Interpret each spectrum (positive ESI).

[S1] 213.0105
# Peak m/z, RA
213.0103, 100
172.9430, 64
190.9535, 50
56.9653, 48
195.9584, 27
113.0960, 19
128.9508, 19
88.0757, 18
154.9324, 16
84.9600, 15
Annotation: Likely inorganic or metal-containing ion. tR 0.4 min.

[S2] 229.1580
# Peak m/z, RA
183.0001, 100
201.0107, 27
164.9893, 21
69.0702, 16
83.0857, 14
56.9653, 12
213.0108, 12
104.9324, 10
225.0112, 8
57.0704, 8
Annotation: Fragments with one fitting formula: 83.0857 C6H11+, 69.0702 C5H9+, 57.0704 C4H9+. No formula scored well. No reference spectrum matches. tR 0.4 min.

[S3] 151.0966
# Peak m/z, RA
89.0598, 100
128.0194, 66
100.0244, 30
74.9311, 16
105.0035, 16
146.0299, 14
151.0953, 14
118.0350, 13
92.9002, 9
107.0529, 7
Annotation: Likely formula C6H14O4 ([M+H]+, ion C6H15O4+). Some main peaks are unassigned, so the spectrum may be mixed. tR 0.4 min.

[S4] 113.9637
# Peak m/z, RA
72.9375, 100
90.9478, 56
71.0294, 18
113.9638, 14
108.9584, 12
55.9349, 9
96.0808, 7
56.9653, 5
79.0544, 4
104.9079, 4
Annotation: Reads as iron adduct ion (FeC2H4NO+). tR 0.4 min.

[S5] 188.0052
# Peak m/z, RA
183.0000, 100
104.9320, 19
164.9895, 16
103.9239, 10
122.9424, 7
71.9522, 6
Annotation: Likely inorganic or metal-containing ion. tR 0.4 min.

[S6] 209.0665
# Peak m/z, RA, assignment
131.0527, 100, C6H11OS+ (C2H6OS lost)
145.0684, 54, C7H13OS+ (CH4OS lost)
81.0701, 44, C6H9+
209.0667, 23, C8H17O2S2+ (precursor)
84.9598, 9, 
113.0421, 7, C6H9S+ (C2H8O2S lost)
Annotation: Best ion formula, uncertain: C8H17O2S2+. tR 0.4 min.
Ranked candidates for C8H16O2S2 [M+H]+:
C[S+]([O-])C=CCCCC[S+](C)[O-] (in silico) 0.12
something else 0.88

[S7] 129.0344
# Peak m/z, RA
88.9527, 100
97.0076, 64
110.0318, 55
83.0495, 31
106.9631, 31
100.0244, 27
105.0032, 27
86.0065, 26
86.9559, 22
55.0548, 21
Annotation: Neutral losses: CH4O to 97.0076. Fragments with one fitting formula: 55.0548 C4H7+. No formula scored well. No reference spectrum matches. tR 0.5 min.

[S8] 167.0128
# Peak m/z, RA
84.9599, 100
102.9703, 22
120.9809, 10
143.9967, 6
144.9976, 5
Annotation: Likely inorganic or metal-containing ion. tR 0.5 min.

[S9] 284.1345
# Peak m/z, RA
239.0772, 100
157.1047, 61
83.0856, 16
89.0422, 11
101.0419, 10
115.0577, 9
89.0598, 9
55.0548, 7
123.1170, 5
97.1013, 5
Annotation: Neutral losses: C2H7N to 239.0772. Fragments with one fitting formula: 89.0598 C4H9O2+, 83.0856 C6H11+, 55.0548 C4H7+. No formula scored well. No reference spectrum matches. tR 0.5 min.

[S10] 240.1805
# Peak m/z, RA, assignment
195.1228, 100, C8H19O5+ (C2H7N lost)
89.0598, 74, C4H9O2+
133.0861, 39, 
222.1492, 17, 
83.0857, 9, C6H11+
157.1044, 9, 
204.1384, 9, 
177.1122, 8, C8H17O4+ (C2H9NO lost)
95.0856, 8, C7H11+
109.1014, 7, C8H13+
Annotation: [M+NH4]+ of C10H22O5; best candidate, uncertain: 3,6,9,12-Tetraoxatetradecan-1-ol, CCOCCOCCOCCOCCO. tR 0.5 min.
Ranked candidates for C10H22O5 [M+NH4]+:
3,6,9,12-Tetraoxatetradecan-1-ol, CCOCCOCCOCCOCCO 0.70
something else 0.30

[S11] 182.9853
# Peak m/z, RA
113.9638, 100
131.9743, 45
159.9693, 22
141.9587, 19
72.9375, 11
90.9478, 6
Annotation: Likely inorganic or metal-containing ion. tR 0.5 min.

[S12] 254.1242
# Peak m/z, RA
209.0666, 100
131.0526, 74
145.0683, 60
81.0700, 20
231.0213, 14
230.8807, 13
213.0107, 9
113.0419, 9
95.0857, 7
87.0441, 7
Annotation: Neutral losses: C2H7N to 209.0666. Fragments with one fitting formula: 87.0441 C4H7O2+. No formula scored well. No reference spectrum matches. tR 0.5 min.

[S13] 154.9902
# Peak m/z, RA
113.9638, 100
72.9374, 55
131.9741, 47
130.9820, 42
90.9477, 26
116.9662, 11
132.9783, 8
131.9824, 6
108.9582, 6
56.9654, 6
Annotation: Likely inorganic or metal-containing ion. tR 0.5 min.

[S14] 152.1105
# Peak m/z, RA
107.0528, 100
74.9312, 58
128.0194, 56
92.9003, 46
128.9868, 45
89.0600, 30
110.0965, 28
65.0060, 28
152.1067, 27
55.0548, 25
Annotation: Best ion formula, uncertain: C6H18NOS+. Some main peaks are unassigned, so the spectrum may be mixed. tR 0.5 min.

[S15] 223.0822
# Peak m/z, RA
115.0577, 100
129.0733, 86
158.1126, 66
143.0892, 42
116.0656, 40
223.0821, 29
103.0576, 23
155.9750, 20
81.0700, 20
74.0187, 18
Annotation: Best ion formula, uncertain: C8H15O7+. This scan alone may not settle the call. Some main peaks are unassigned, so the spectrum may be mixed. tR 0.5 min.

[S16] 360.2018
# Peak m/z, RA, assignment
360.2022, 100, C17H30NO7+ (precursor)
260.1128, 89, C11H18NO6+
220.0819, 27, C8H14NO6+
203.0555, 19, C8H11O6+
85.0650, 7, C5H9O+
99.0439, 6, C5H7O2+
Annotation: Likely formula C17H29NO7 ([M+H]+, ion C17H30NO7+). This scan alone may not settle the call. tR 0.5 min.
Ranked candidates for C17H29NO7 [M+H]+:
CC1(C)CC(OC(=O)CC(CC(=O)O)C(=O)O)CC(C)(C)N1CCO (in silico) 0.11
something else 0.89

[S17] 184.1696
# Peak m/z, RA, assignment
102.0914, 100, C5H12NO+ (C6H10 lost)
84.9598, 28, 
184.1697, 20, C11H22NO+ (precursor)
117.9796, 10, 
143.9968, 8, 
102.9703, 5, 
Annotation: Likely formula C11H21NO ([M+H]+, ion C11H22NO+). tR 0.5 min.

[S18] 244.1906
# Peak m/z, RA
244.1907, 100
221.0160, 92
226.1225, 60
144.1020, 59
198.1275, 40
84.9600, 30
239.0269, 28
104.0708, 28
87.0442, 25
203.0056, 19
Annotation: The ion is C13H26NO3+. This scan alone may not settle the call. tR 0.5 min.

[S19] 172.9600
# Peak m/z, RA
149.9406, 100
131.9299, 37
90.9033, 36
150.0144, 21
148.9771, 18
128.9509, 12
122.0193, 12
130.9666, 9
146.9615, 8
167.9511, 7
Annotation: Likely inorganic or metal-containing ion. tR 0.5 min.

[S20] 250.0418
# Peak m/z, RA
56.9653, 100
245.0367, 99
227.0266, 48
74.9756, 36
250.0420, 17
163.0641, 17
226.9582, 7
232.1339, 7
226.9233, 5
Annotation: Reads as calcium adduct ion (CaC7H16NO4S+). tR 0.5 min.

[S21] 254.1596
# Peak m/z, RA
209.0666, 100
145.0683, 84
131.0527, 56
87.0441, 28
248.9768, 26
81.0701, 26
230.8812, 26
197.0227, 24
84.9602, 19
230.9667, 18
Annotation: Best ion formula, uncertain: C10H24NO6+. This scan alone may not settle the call. Some main peaks are unassigned, so the spectrum may be mixed. tR 0.5 min.

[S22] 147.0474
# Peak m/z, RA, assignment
83.0494, 100, C5H7O+ (CH4OS lost)
87.0264, 79, C4H7S+ (C2H4O2 lost)
124.0150, 74, 
88.9527, 47, 
95.0493, 44, C6H7O+ (H4OS lost)
69.0338, 27, C4H5O+ (C2H6OS lost)
97.0077, 24, 
101.0420, 21, C5H9S+ (CH2O2 lost)
129.0369, 21, C6H9OS+ (H2O lost)
67.0547, 18, C5H7+ (CH4O2S lost)
Annotation: Likely formula C6H10O2S ([M+H]+, ion C6H11O2S+). tR 0.6 min.

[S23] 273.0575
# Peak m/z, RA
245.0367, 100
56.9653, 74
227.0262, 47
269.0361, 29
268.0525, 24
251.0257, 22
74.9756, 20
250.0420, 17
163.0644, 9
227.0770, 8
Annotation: Best ion formula, uncertain: C9H14NaO8+. This scan alone may not settle the call. Some main peaks are unassigned, so the spectrum may be mixed. tR 0.6 min.

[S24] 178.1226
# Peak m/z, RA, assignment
178.1227, 100, C11H16NO+ (precursor)
150.0915, 43, C9H12NO+ (C2H4 lost)
136.0758, 33, C8H10NO+ (C3H6 lost)
81.0701, 31, C6H9+ (C5H7NO lost)
119.0491, 22, C8H7O+ (C3H9N lost)
95.0855, 14, C7H11+ (C4H5NO lost)
73.0287, 14, 
172.9413, 12, 
58.0656, 9, C3H8N+
159.0477, 9, 
Annotation: Likely formula C11H15NO ([M+H]+, ion C11H16NO+). tR 0.6 min.

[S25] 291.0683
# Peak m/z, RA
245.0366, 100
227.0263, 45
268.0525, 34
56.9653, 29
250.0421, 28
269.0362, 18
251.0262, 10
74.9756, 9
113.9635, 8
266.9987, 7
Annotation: Likely metal adduct ion. tR 0.6 min.

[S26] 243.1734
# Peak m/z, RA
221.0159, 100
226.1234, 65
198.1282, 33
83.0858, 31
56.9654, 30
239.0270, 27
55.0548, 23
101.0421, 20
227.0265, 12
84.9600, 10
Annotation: Fragments with one fitting formula: 83.0858 C6H11+, 55.0548 C4H7+. No formula scored well. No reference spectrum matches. tR 0.6 min.

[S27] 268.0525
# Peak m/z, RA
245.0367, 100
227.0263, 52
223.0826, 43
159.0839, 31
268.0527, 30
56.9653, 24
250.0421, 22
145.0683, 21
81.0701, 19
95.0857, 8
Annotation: Neutral losses: H2O to 250.0421. No formula scored well. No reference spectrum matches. tR 0.6 min.

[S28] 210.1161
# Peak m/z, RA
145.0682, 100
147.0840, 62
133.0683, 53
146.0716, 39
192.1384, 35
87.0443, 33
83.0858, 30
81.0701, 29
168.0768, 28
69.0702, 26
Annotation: Tentative formulas, best first: C8H20NO3S+ (55% of fragment height). Top candidate: [M+H]+ of C8H19NO3S. Under C8H20NO3S+: fragment formulas: 147.0840 C7H15OS+, 145.0682 C7H13OS+, 133.0683 C6H13OS+, 87.0443 C4H7O2+, 83.0858 C6H11+, 81.0701 C6H9+, 69.0702 C5H9+. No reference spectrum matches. tR 0.6 min.

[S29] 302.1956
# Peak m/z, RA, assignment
102.0914, 100, C5H12NO+
302.1957, 80, C15H28NO5+ (precursor)
123.1169, 28, C9H15+
202.1075, 16, C9H16NO4+
81.0700, 7, C6H9+
62.0605, 7, C2H8NO+
162.0764, 5, C6H12NO4+
128.1070, 4, C7H14NO+
Annotation: [M+H]+ of C15H27NO5; a weak lead is CC1(C)CC(OC(=O)CCC(=O)O)CC(C)(C)N1CCO or something close to it. tR 0.6 min.
Ranked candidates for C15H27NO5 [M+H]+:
CC1(C)CC(O)CC(C)(C)N1CCOC(=O)CCC(=O)O 0.30
CC1(C)CC(OC(=O)CCC(=O)O)CC(C)(C)N1CCO 0.30
something else 0.40

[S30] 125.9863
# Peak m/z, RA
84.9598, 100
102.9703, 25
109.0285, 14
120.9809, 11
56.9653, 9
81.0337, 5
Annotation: Reads as calcium adduct ion (CaC3H4NO2+). tR 0.6 min.

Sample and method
Source given for the study: environmental samples
Instrument: Q Exactive
Preparation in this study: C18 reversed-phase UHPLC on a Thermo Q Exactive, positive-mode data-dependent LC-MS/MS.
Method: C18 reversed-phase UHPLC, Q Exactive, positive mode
Data set: EMP 500 Metabolomics
